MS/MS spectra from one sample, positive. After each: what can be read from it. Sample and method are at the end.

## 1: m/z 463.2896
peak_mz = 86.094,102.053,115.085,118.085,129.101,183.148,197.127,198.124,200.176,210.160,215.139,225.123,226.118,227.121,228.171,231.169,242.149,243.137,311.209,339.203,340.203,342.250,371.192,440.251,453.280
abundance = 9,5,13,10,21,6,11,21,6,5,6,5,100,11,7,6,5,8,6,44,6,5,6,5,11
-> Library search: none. No formula scored well. Fragments with one fitting formula: 118.085 C5H12NO2+, 115.085 C5H11N2O+. RT 4.1 min.

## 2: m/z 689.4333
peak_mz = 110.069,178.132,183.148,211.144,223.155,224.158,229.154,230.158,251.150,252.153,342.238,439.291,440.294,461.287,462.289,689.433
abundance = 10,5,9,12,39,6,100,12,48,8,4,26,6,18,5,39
ann = C5H8N3+,C10H16N3+,C10H19N2O+,C11H19N2O2+,C11H19N4O+,-,C11H21N2O3+,-,-,-,-,-,-,-,-,C34H57N8O7+ precursor
-> [M+H]+ of C34H56N8O7; a weak lead is CC(C)CC(NC(=O)C1CCCN1C(=O)C(CC(C)C)NC(=O)C1CCCN1C(=O)C(CC(C)C)NC(=O)C(N)Cc1cnc[nH]1)C(=O)O or something close to it. Estimated probability 0.51. RT 4.3 min.
Structure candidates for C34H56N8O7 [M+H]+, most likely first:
- 0.31 CC(C)CC(NC(=O)C1CCCN1C(=O)C(CC(C)C)NC(=O)C1CCCN1C(=O)C(CC(C)C)NC(=O)C(N)Cc1cnc[nH]1)C(=O)O
- 0.04 CC(C)CC(N)C(=O)NC(Cc1cnc[nH]1)C(=O)NC(CC(C)C)C(=O)N1CCCC1C(=O)NC(CC(C)C)C(=O)N1CCCC1C(=O)O
- 0.65 something else

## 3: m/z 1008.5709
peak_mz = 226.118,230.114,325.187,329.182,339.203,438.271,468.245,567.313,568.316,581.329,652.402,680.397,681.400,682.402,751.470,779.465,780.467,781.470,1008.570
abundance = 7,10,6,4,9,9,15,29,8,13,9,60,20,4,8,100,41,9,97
ann = C10H16N3O3+,-,-,-,-,-,-,-,-,-,-,-,-,-,-,-,-,-,C46H78N11O14+ precursor
-> [M+H]+ of C46H77N11O14; a weak lead is CCC(C)C(NC(=O)C(CCC(=O)O)NC(=O)C(CC(C)C)NC(=O)C(CCC(N)=O)NC(=O)C1CCCN1C(=O)C(N)C(C)C)C(=O)NC(C(=O)N1CCCC1C(=O)NC(CC(N)=O)C(=O)O)C(C)C or something close to it. Estimated probability 0.64. RT 4.2 min.
Structure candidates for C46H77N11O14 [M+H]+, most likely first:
- 0.64 CCC(C)C(NC(=O)C(CCC(=O)O)NC(=O)C(CC(C)C)NC(=O)C(CCC(N)=O)NC(=O)C1CCCN1C(=O)C(N)C(C)C)C(=O)NC(C(=O)N1CCCC1C(=O)NC(CC(N)=O)C(=O)O)C(C)C
- 0.36 something else

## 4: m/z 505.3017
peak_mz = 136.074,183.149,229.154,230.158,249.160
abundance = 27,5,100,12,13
ann = C8H10NO+,C10H19N2O+,C11H21N2O3+,-,C14H21N2O2+
-> [M+H]+ of C26H40N4O6; a weak lead is CCC(C)C(NC(=O)C1CCCN1C(=O)C(NC(=O)C(N)Cc1ccc(O)cc1)C(C)CC)C(=O)O or something close to it. Class: Polypeptides. Estimated probability 0.53. RT 4.0 min.
Structure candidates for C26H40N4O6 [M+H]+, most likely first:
- 0.38 CCC(C)C(NC(=O)C1CCCN1C(=O)C(NC(=O)C(N)Cc1ccc(O)cc1)C(C)CC)C(=O)O
- 0.03 CCC(C)C(NC(=O)C1CCCN1C(=O)C(CC(C)C)NC(=O)C(N)Cc1ccc(O)cc1)C(=O)O (in silico)
- 0.03 CCC(C)C(NC(=O)C(N)Cc1ccc(O)cc1)C(=O)N1CCCC1C(=O)NC(CC(C)C)C(=O)O (in silico)
- 0.56 something else

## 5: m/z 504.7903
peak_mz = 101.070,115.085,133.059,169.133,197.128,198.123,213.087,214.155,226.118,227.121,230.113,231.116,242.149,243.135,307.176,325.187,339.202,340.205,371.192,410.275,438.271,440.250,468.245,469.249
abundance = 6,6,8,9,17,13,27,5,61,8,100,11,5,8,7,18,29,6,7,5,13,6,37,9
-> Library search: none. No formula scored well. Fragments with one fitting formula: 115.085 C5H11N2O+, 101.070 C4H9N2O+. RT 4.2 min.

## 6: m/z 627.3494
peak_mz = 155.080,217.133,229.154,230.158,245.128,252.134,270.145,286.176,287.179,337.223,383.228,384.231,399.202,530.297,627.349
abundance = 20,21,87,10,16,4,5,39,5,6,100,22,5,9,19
ann = C7H11N2O2+,C13H17N2O+,C11H21N2O3+,-,C14H17N2O2+,-,-,C13H24N3O4+,-,-,-,-,C21H27N4O4+,C27H40N5O6+ (C5H7NO lost),C32H47N6O7+ precursor
-> Likely Isoleucine, L-prolyl-phenylalanyl-prolylglycyl-prolyl-, CCC(C)C(NC(=O)C1CCCN1C(=O)CNC(=O)C1CCCN1C(=O)C(Cc1ccccc1)NC(=O)C1CCCN1)C(=O)O or a close isomer (C32H46N6O7, [M+H]+). Class: Polypeptides. Estimated probability 0.71. RT 4.2 min.
Structure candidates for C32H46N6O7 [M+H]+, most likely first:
- 0.71 Isoleucine, L-prolyl-phenylalanyl-prolylglycyl-prolyl-, CCC(C)C(NC(=O)C1CCCN1C(=O)CNC(=O)C1CCCN1C(=O)C(Cc1ccccc1)NC(=O)C1CCCN1)C(=O)O
- 0.03 CC(C)CC(NC(=O)C1CCCN1C(=O)CNC(=O)C1CCCN1C(=O)C(Cc1ccccc1)NC(=O)C1CCCN1)C(=O)O (in silico)
- 0.26 something else

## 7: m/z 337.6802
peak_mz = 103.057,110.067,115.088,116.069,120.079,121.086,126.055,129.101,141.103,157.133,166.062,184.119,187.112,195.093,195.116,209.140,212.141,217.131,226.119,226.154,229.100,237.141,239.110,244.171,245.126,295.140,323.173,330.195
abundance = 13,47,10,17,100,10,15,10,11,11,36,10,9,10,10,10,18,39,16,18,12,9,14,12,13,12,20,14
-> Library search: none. No formula scored well. Fragments with one fitting formula: 126.055 C6H8NO2+, 121.086 C5H13O3+, 116.069 C5H10NO2+. RT 3.9 min.

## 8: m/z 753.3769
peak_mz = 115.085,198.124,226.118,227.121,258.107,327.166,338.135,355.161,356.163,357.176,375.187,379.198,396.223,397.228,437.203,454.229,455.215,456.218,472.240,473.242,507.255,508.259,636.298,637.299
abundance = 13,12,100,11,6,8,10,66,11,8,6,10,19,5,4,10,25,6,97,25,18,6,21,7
ann = -,C9H16N3O2+,C10H16N3O3+,-,-,-,-,-,-,-,-,-,-,-,-,-,-,-,-,-,-,-,-,-
-> Ion C33H53N8O12+, likely [M+H]+ of C33H52N8O12; structure open. Estimated probability 0.80. RT 3.9 min.

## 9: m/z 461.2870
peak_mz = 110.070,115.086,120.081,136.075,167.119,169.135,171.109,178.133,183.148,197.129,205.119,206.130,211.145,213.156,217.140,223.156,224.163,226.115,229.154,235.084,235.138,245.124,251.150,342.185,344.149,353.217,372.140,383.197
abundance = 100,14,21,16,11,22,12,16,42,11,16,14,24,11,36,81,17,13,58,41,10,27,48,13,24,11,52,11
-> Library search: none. No formula scored well. Fragments with one fitting formula: 120.081 C8H10N+, 115.086 C5H11N2O+. RT 4.4 min.

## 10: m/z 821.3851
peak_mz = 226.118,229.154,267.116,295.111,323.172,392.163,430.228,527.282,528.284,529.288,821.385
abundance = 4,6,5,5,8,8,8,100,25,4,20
ann = C10H16N3O3+,C11H21N2O3+,-,-,-,-,-,-,-,-,C37H57N8O11S+ precursor
-> Ion C37H57N8O11S+, likely [M+H]+ of C37H56N8O11S; structure open. Estimated probability 0.78. RT 3.9 min.
Structure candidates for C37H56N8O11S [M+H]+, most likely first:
- 0.14 CC(C)C(NC(=O)C(CO)NC(=O)C(CCC(N)=O)NC(=O)C1CCCN1C(=O)C1CCCN1C(=O)C(Cc1ccccc1)NC(=O)C(N)CCS(C)=O)C(=O)O (in silico)
- 0.86 something else

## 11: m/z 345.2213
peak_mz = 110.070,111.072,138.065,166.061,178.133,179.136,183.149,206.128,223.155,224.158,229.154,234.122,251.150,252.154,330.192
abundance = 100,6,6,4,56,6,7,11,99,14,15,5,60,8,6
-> Reads as magnesium adduct ion (MgC13H34N2O5Na+). Estimated probability 0.51. RT 4.3 min.

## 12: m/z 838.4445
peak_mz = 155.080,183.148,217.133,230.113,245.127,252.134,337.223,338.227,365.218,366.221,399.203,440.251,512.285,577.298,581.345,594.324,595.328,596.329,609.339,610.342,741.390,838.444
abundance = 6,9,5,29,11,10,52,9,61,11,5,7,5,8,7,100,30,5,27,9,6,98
ann = C7H11N2O2+,C10H19N2O+,C13H17N2O+,-,C14H17N2O2+,C12H18N3O3+,-,-,-,-,-,-,-,-,-,-,-,-,-,-,C36H53N8O9+ (C5H7NO lost),C41H60N9O10+ precursor
-> [M+H]+ of C41H59N9O10; a weak lead is CCC(C)C(NC(=O)C1CCCN1C(=O)CNC(=O)C1CCCN1C(=O)C(Cc1ccccc1)NC(=O)C1CCCN1)C(=O)N1CCCC1C(=O)NC(CC(N)=O)C(=O)O or something close to it. Class: Peptidomimetics. Estimated probability 0.52. RT 4.1 min.
Structure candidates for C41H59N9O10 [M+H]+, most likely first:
- 0.52 CCC(C)C(NC(=O)C1CCCN1C(=O)CNC(=O)C1CCCN1C(=O)C(Cc1ccccc1)NC(=O)C1CCCN1)C(=O)N1CCCC1C(=O)NC(CC(N)=O)C(=O)O
- 0.05 CC(C)CC(NC(=O)C1CCCN1C(=O)CNC(=O)C1CCCN1C(=O)C(Cc1ccccc1)NC(=O)C1CCCN1)C(=O)N1CCCC1C(=O)NC(CC(N)=O)C(=O)O (in silico)
- 0.43 something else

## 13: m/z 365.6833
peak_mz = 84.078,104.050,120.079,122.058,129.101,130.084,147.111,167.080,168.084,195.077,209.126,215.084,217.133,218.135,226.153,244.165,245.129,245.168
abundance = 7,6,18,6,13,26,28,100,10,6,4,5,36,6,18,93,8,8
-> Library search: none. No formula scored well. Fragments with one fitting formula: 147.111 C6H15N2O2+, 104.050 C7H6N+. RT 4.0 min.

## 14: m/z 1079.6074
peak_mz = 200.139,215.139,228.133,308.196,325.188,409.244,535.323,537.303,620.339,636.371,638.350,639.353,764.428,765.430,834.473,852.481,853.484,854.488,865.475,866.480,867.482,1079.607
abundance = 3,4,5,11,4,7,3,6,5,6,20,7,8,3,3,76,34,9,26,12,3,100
ann = C9H18N3O2+,C10H19N2O3+,C10H18N3O3+,C16H26N3O3+,-,-,-,-,-,-,-,-,-,-,-,-,-,-,-,-,-,C49H83N12O15+ precursor
-> [M+H]+ of C49H82N12O15; a weak lead is CCC(C)C(NC(=O)C(N)CC(N)=O)C(=O)N1CCCC1C(=O)N1CCCC1C(=O)NC(CC(C)C)C(=O)NC(C(=O)NC(CCC(N)=O)C(=O)NC(C(=O)N1CCCC1C(=O)NC(C(=O)O)C(C)C)C(C)O)C(C)O or something close to it. Class: Polypeptides. Estimated probability 0.51. RT 4.1 min.
Structure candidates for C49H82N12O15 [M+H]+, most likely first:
- 0.34 CCC(C)C(NC(=O)C(N)CC(N)=O)C(=O)N1CCCC1C(=O)N1CCCC1C(=O)NC(CC(C)C)C(=O)NC(C(=O)NC(CCC(N)=O)C(=O)NC(C(=O)N1CCCC1C(=O)NC(C(=O)O)C(C)C)C(C)O)C(C)O
- 0.03 CC(C)CC(NC(=O)C1CCCN1C(=O)C1CCCN1C(=O)C(CC(C)C)NC(=O)C(N)CC(N)=O)C(=O)NC(C(=O)NC(CCC(N)=O)C(=O)NC(C(=O)N1CCCC1C(=O)NC(C(=O)O)C(C)C)C(C)O)C(C)O (in silico)
- 0.63 something else

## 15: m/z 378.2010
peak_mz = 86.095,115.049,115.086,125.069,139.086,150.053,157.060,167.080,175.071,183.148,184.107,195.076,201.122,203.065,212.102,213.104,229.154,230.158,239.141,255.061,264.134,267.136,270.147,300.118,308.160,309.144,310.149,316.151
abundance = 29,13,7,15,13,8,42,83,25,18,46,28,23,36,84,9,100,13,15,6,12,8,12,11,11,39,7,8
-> Reads as magnesium adduct ion (MgC18H30N2O5+). Estimated probability 0.60. RT 3.8 min.

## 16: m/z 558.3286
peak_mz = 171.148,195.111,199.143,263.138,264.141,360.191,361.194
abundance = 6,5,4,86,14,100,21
ann = C9H19N2O+,C10H15N2O2+,C10H19N2O2+,C14H19N2O3+,-,C19H26N3O4+,-
-> Likely CC(C)C(N)C(=O)NC(C(=O)N1CCCC1C(=O)N1CCCC1C(=O)NC(Cc1ccccc1)C(=O)O)C(C)C or a close isomer (C29H43N5O6, [M+H]+). Class: Polypeptides. Estimated probability 0.79. RT 4.0 min.
Structure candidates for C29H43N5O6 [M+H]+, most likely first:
- 0.79 CC(C)C(N)C(=O)NC(C(=O)N1CCCC1C(=O)N1CCCC1C(=O)NC(Cc1ccccc1)C(=O)O)C(C)C
- 0.21 something else

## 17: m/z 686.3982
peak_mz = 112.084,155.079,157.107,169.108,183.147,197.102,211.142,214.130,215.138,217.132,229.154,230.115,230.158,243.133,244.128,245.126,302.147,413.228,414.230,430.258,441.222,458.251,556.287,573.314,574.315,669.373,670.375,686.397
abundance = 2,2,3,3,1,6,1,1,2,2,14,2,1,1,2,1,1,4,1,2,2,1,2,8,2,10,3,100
ann = -,-,C6H13N4O+,C7H13N4O+,C10H19N2O+,-,C11H19N2O2+,-,C10H19N2O3+,C13H17N2O+,C11H21N2O3+,-,-,-,-,-,-,-,-,-,-,-,-,-,-,C33H49N8O7+ (NH3 lost),-,C33H52N9O7+ precursor
-> [M+H]+ of C33H51N9O7; a weak lead is CCC(C)C(NC(=O)C1CCCN1C(=O)C(Cc1ccccc1)NC(=O)C1CCCN1C(=O)CNC(=O)C(N)CCCNC(=N)N)C(=O)O or something close to it. Class: Polypeptides. Estimated probability 0.64. RT 3.9 min.
Structure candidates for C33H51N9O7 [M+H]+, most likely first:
- 0.64 CCC(C)C(NC(=O)C1CCCN1C(=O)C(Cc1ccccc1)NC(=O)C1CCCN1C(=O)CNC(=O)C(N)CCCNC(=N)N)C(=O)O
- 0.03 CC(C)CC(NC(=O)C1CCCN1C(=O)C(Cc1ccccc1)NC(=O)C1CCCN1C(=O)CNC(=O)C(N)CCCNC(=N)N)C(=O)O (in silico)
- 0.33 something else

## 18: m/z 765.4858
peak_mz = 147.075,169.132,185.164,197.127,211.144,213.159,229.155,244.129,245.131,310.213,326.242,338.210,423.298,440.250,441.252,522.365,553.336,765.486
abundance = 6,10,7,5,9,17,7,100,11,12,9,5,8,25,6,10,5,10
ann = C5H11N2O3+,C9H17N2O+,C10H21N2O+,C10H17N2O2+,C11H19N2O2+,C11H21N2O2+,C11H21N2O3+,-,-,-,C17H32N3O3+,-,-,-,-,-,-,C37H65N8O9+ precursor
-> Ion C37H65N8O9+, likely [M+H]+ of C37H64N8O9; structure open. Estimated probability 0.75. RT 4.4 min.

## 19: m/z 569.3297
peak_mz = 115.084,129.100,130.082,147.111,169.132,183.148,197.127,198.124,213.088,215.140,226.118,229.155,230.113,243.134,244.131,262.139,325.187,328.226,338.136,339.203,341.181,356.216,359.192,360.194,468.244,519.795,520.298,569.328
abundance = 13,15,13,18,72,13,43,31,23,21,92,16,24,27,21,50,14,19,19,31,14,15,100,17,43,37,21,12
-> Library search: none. No formula scored well. Fragments with one fitting formula: 147.111 C6H15N2O2+. RT 3.9 min.

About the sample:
Species: Staphylococcus aureus
MS platform: impact
Method: positive polarity, MS2
Time: 3.75 h
Medium: CA-MHB
Strain: D592
Data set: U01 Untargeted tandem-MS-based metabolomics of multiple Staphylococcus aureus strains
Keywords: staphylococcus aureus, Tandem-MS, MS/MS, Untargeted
